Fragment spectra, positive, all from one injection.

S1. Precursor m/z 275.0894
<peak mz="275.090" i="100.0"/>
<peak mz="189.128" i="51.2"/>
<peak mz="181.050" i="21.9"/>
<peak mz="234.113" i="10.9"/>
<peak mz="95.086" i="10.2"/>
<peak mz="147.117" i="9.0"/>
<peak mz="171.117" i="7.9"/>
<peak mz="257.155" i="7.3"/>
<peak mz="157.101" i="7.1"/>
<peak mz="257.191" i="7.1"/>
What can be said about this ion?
Best ion formula, uncertain: C13H16NaO5+. Estimated probability 0.59. tR 2.8 min.

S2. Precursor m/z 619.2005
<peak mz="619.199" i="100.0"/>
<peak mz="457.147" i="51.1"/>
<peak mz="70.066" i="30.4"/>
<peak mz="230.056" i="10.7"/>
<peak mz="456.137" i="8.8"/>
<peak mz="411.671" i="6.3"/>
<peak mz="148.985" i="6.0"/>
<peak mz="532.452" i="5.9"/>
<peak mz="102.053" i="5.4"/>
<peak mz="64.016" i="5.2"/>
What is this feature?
Precursor loses C6H10O5 to 457.147. Fragments with one fitting formula: 70.066 C4H8N+. Often a marker: 70.066 (proline immonium); isomers are possible. tR 2.7 min.

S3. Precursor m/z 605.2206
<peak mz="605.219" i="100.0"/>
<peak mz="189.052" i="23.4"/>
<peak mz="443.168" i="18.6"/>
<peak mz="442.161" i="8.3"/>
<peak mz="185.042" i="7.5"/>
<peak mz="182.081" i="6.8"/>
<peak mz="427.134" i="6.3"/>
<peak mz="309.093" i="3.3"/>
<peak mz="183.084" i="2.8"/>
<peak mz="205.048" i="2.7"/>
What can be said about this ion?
Precursor loses C6H10O5 to 443.168. tR 2.7 min.

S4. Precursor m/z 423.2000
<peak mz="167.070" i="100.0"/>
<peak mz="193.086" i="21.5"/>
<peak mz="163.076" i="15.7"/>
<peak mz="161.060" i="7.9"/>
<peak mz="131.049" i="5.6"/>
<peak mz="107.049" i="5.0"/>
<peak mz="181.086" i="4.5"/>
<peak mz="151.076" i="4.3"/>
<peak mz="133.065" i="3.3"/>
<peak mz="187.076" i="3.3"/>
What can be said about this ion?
[M+H]+ of C22H30O8; best candidate, uncertain: 5,5'-Dimethoxysecoisolariciresinol, COc1cc(CC(CO)C(CO)Cc2cc(OC)c(O)c(OC)c2)cc(OC)c1O. Class: Dibenzylbutane lignans. Estimated probability 0.56. tR 2.8 min.
Possible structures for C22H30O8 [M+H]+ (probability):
- 0.56 5,5'-Dimethoxysecoisolariciresinol, COc1cc(CC(CO)C(CO)Cc2cc(OC)c(O)c(OC)c2)cc(OC)c1O
- 0.04 COc1cc(CC(O)C(O)CC(O)CCc2cc(OC)c(O)c(OC)c2)ccc1O
- 0.40 something else

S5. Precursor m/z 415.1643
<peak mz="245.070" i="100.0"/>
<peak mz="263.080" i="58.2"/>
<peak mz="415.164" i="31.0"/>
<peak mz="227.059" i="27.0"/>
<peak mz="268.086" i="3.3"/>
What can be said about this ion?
Tentative formulas, best first: C17H27N4O6S+ (92% of fragment height). tR 2.9 min.

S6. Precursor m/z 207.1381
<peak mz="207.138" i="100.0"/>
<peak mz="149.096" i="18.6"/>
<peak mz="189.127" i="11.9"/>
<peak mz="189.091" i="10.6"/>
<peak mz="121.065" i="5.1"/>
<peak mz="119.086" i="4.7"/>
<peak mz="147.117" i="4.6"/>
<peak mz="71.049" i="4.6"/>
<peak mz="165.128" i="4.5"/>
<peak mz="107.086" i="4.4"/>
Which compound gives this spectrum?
C13H19O2+; most likely C13H18O2 as [M+H]+. No structure assigned. Estimated probability 0.79. tR 2.9 min.
Possible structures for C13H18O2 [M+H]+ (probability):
- 0.07 4-Oxo-b-ionone, CC(=O)C=CC1=C(C)C(=O)CCC1(C)C
- 0.06 CC1=CCC2(O1)C(C)=CC(=O)CC2(C)C
- 0.05 3,5,5-trimethyl-4-[(E)-3-oxobut-1-enyl]cyclohex-3-en-1-one, CC(=O)C=CC1=C(C)CC(=O)CC1(C)C
- 0.82 something else

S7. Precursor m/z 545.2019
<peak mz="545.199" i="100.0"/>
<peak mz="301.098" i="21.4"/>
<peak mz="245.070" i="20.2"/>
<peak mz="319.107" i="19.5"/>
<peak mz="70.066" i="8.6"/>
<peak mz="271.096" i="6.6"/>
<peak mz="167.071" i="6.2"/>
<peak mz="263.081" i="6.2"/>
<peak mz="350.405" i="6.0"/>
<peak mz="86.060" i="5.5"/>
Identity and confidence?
Fragments with one fitting formula: 86.060 C4H8NO+, 70.066 C4H8N+. Often a marker: 70.066 (proline immonium); isomers are possible. tR 2.8 min.

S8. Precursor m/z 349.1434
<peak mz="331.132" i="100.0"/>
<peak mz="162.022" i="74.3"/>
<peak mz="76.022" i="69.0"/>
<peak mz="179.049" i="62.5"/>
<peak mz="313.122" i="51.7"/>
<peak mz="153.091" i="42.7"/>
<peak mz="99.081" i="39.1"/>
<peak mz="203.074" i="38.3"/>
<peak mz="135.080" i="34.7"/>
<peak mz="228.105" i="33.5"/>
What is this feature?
C14H25N2O6S+; most likely C14H24N2O6S as [M+H]+. No structure assigned. Class: Carboxylic acids and derivatives. Estimated probability 0.90. tR 2.8 min.
Possible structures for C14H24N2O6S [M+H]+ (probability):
- 0.10 CCCCCC(=O)C(CC(=O)O)SCC(N)C(=O)NCC(=O)O (in silico)
- 0.90 something else

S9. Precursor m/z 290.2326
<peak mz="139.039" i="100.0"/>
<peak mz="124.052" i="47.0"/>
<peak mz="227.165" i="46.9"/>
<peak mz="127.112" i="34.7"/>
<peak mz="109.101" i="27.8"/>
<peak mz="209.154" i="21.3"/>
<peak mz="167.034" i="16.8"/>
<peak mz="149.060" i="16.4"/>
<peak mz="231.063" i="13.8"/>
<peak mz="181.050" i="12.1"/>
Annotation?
Best ion formula, uncertain: C15H32NO4+. Estimated probability 0.71. tR 2.7 min.

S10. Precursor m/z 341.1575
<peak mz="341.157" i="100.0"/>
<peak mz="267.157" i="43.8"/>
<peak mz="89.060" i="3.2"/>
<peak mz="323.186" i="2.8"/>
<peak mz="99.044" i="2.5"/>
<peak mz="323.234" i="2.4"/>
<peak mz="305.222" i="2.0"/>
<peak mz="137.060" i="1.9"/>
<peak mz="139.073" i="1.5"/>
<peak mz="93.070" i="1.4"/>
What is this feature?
Best ion formula, uncertain: C15H26NaO7+. Estimated probability 0.64. tR 2.9 min.

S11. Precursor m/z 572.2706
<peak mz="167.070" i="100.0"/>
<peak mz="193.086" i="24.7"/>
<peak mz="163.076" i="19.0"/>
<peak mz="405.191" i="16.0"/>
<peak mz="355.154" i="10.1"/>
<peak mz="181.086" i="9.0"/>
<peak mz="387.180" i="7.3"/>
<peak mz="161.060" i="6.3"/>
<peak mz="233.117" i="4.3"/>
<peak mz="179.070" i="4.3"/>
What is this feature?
Tentatively Ssioriside, COc1cc(CC(CO)C(COC2OCC(O)C(O)C2O)Cc2cc(OC)c(O)c(OC)c2)cc(OC)c1O or a related isomer (C27H38O12, [M+NH4]+). Class: Lignan glycosides. Estimated probability 0.69. tR 2.9 min.
Possible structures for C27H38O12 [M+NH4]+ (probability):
- 0.69 Ssioriside, COc1cc(CC(CO)C(COC2OCC(O)C(O)C2O)Cc2cc(OC)c(O)c(OC)c2)cc(OC)c1O
- 0.31 something else

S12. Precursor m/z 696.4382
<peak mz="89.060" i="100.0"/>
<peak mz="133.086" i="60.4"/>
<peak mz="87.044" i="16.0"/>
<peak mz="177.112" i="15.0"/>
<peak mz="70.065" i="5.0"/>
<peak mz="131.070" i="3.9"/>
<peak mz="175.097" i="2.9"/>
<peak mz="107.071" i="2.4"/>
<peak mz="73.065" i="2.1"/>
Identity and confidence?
[M+NH4]+ of C30H62O16, probably HO-PEG15-OH, OCCOCCOCCOCCOCCOCCOCCOCCOCCOCCOCCOCCOCCOCCOCCO. Class: Organooxygen compounds. Estimated probability 0.89. tR 2.9 min.
Possible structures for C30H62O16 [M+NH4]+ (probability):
- 0.89 HO-PEG15-OH, OCCOCCOCCOCCOCCOCCOCCOCCOCCOCCOCCOCCOCCOCCOCCO
- 0.11 something else

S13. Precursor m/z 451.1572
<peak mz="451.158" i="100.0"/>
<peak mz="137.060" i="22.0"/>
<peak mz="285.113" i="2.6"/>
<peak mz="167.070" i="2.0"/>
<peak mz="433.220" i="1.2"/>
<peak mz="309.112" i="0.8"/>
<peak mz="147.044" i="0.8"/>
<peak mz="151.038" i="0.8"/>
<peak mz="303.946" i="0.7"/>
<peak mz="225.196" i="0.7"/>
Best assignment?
Best ion formula, uncertain: C20H28NaO10+. This scan alone may not settle the call. Estimated probability 0.79. tR 2.9 min.

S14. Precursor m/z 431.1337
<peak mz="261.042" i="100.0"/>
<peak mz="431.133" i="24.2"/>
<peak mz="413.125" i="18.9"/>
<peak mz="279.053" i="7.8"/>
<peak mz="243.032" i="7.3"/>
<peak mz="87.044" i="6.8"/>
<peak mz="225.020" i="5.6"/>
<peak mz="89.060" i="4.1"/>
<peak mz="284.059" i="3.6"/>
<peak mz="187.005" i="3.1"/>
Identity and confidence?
Composition C22H23O9+; not identified further. This scan alone may not settle the call. Some main peaks are unassigned, so the spectrum may be mixed. tR 2.9 min.

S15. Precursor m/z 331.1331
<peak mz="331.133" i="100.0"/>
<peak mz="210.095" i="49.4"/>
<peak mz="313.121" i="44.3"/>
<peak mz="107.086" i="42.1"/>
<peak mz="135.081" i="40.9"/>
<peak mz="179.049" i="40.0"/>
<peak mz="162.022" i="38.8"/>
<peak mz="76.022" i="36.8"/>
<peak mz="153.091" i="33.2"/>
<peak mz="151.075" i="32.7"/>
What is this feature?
Best ion formula, uncertain: C14H23N2O5S+. Another ion of the same compound would help confirm this. Estimated probability 0.68. tR 2.8 min.

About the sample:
Organism or sample type: Homo sapiens
Mass spectrometer: Q Exactive
Sample metadata: extract: methanol-water (4:1); method: C18 reverse phase, positive ESI, Q Exactive; clinical group: Staphylococcus aureus device infection; treatment: bacteriophage therapy with antibiotics; time: day 13; material: saliva swab
Project: Bacteriophage
Repository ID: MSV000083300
